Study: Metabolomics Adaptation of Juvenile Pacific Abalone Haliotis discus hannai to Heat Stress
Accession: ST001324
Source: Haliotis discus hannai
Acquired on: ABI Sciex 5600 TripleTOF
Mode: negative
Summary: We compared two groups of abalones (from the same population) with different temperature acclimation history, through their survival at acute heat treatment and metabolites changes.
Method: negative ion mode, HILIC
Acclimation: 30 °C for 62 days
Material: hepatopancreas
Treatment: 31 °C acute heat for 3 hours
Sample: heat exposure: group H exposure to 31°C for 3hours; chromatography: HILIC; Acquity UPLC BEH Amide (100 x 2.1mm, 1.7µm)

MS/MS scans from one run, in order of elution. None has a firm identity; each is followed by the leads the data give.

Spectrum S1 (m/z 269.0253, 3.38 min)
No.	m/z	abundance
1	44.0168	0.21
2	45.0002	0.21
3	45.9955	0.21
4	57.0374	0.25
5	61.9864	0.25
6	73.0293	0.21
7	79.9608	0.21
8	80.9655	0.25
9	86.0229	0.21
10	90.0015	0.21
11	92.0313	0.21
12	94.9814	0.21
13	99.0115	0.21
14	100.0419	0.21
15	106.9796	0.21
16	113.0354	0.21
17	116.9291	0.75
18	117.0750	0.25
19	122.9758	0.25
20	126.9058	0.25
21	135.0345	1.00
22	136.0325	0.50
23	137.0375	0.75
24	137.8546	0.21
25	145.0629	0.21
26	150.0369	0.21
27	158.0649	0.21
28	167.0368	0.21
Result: Small ions: 113.0354 C4H5N2O2-, 100.0419 C4H6NO2-, 73.0293 C3H5O2-.

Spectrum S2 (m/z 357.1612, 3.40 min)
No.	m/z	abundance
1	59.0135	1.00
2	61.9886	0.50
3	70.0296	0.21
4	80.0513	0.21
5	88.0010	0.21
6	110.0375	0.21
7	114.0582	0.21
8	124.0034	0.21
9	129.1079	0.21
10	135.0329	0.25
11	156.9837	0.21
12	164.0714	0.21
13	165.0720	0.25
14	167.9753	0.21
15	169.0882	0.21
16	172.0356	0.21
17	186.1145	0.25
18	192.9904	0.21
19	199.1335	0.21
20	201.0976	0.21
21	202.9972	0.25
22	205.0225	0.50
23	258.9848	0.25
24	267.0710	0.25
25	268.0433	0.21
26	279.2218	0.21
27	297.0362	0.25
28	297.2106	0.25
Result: Small ions: 114.0582 C5H8NO2-, 80.0513 C5H6N-, 70.0296 C3H4NO-, 59.0135 C2H3O2-.

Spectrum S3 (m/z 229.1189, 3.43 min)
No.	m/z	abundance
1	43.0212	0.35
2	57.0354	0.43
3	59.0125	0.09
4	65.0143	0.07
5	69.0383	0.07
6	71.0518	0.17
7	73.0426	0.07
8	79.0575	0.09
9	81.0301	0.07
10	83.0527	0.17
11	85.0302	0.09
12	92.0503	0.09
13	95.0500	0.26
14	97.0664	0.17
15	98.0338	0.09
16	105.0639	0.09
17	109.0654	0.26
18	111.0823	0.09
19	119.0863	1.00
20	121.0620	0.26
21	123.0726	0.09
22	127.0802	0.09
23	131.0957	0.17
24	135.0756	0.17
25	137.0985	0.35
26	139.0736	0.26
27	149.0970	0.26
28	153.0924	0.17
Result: Small ions: 73.0426 C2H5N2O-, 57.0354 C3H5O-.

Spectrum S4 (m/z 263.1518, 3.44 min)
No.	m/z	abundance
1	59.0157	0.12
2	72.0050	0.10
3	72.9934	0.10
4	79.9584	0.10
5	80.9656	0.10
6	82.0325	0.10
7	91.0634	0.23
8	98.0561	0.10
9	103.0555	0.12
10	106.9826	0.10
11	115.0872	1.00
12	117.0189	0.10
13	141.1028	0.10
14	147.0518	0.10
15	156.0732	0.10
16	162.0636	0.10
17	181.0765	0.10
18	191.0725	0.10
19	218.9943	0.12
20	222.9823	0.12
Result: Small ions: 115.0872 C5H11N2O-, 72.9934 C2HO3-, 59.0157 C2H3O2-.

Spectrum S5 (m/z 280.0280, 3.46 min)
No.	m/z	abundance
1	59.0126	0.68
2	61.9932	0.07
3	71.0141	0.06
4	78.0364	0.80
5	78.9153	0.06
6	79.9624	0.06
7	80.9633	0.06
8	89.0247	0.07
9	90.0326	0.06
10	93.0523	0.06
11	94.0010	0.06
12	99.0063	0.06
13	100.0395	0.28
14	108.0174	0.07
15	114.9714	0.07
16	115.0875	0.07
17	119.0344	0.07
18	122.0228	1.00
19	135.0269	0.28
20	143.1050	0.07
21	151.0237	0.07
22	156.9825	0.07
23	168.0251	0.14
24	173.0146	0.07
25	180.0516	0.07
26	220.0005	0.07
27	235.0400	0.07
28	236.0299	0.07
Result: Small ions: 89.0247 C3H5O3-, 78.0364 C5H4N-, 71.0141 C3H3O2-.

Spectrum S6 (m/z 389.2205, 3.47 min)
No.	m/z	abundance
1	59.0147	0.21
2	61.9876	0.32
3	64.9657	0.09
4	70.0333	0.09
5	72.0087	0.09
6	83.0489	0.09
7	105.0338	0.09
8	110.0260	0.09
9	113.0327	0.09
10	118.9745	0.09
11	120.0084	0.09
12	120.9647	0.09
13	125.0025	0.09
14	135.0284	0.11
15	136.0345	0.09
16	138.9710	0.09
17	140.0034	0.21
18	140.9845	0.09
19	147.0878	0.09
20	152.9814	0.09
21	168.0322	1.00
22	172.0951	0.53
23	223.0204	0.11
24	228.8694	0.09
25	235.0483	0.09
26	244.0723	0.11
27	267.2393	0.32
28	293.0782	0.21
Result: Small ions: 110.0260 C5H4NO2-, 72.0087 C2H2NO2-, 59.0147 C2H3O2-.

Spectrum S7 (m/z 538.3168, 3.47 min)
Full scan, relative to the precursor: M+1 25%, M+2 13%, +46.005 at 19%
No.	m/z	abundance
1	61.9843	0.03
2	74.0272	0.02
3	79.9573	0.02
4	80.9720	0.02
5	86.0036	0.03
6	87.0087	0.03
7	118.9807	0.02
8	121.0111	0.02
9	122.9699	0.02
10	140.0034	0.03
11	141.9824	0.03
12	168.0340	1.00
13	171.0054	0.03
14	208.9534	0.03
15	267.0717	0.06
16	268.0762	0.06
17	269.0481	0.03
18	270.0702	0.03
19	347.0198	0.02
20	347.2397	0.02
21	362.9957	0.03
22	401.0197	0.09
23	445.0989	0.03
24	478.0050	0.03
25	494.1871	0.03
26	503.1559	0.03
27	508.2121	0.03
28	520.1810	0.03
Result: Formula candidates: C29H48NO6S-, score 0.13.

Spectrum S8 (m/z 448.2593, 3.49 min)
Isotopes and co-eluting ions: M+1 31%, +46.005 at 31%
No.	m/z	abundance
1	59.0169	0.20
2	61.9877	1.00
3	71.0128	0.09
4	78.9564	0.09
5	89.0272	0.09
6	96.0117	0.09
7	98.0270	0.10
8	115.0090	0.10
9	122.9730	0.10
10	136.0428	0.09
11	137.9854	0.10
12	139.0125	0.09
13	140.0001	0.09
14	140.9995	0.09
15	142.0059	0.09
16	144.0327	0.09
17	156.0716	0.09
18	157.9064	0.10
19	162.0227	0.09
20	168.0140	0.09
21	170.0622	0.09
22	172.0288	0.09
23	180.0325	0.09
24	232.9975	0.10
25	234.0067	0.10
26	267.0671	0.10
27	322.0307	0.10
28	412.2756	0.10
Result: Small ions: 98.0270 C4H4NO2-, 71.0128 C3H3O2-.

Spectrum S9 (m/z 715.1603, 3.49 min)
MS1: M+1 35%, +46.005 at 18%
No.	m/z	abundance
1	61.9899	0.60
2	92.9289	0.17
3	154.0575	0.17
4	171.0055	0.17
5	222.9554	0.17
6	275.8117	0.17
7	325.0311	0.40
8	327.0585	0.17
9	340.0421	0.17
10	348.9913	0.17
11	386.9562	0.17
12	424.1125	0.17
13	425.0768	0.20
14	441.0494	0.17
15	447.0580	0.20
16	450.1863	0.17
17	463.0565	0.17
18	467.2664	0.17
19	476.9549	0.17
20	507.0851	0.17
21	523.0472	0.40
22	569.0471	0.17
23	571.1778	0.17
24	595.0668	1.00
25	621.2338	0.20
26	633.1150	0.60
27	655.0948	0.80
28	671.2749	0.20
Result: Formula candidates: C24H37N4O17P2-, score 0.34.

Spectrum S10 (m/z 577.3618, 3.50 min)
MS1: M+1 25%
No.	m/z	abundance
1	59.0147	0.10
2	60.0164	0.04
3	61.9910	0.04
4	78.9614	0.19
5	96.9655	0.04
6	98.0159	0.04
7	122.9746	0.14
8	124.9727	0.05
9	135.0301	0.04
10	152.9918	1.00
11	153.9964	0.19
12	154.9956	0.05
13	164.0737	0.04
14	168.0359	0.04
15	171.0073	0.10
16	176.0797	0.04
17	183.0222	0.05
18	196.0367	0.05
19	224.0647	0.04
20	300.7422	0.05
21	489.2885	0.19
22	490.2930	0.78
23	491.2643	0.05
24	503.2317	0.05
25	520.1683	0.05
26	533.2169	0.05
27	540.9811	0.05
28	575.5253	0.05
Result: Small ions: 59.0147 C2H3O2-. Formula candidates: C28H54N2O8P-, score 0.10.

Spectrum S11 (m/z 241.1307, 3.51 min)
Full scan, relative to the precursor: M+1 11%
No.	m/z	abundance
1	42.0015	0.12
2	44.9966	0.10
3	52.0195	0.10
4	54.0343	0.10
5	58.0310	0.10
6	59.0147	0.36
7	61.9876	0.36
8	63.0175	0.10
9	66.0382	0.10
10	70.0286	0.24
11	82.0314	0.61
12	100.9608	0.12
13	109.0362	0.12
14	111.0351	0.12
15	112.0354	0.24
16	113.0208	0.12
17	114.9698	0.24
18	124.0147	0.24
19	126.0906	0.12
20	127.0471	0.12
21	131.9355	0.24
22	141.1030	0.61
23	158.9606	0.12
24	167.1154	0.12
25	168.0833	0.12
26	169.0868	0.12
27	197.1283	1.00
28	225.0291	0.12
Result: Small ions: 82.0314 C4H4NO-, 58.0310 C2H4NO-, 54.0343 C3H4N-, 52.0195 C3H2N-.

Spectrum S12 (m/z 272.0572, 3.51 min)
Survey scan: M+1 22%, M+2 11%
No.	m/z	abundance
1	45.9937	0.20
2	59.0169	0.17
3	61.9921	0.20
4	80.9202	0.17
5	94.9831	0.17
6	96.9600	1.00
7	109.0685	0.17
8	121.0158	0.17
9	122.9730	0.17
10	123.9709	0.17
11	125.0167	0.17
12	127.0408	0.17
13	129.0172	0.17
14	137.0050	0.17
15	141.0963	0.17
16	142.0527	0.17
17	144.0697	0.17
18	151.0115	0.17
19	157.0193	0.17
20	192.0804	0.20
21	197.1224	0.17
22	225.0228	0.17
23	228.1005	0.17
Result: Formula candidates: C11H14NO5S-, score 0.18.

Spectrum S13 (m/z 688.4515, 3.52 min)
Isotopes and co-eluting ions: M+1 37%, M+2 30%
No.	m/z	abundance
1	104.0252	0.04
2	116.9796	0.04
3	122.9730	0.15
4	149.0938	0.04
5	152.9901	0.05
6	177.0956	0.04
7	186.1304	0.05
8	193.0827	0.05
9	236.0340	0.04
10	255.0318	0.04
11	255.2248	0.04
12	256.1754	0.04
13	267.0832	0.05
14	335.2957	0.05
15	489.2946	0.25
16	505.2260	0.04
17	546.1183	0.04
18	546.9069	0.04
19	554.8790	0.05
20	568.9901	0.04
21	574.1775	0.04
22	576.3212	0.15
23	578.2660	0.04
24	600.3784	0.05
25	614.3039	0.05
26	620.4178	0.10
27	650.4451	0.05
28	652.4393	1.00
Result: Losses from the precursor: 2 H2O to 652.4393. Formula candidates: C36H68NO7P2-, score 0.25.

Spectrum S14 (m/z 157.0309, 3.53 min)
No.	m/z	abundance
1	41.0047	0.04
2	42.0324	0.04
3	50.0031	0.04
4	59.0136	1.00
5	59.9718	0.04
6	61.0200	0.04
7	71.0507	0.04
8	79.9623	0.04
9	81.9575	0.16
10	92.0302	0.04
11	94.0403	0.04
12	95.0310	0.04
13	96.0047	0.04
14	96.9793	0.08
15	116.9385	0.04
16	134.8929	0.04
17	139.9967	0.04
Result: Small ions: 59.0136 C2H3O2-. Formula candidates: C7H9O2S-, score 0.12.

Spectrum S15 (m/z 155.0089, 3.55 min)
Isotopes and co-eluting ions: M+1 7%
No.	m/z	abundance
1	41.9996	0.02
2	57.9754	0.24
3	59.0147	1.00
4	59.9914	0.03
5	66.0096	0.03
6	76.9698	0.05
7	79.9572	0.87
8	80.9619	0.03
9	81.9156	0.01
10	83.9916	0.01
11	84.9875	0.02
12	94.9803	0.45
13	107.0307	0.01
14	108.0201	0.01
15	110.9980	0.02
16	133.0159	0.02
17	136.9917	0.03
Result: Best ion formula, uncertain: C5H3N2O4-. Much of the strong signal is not assigned to this ion.
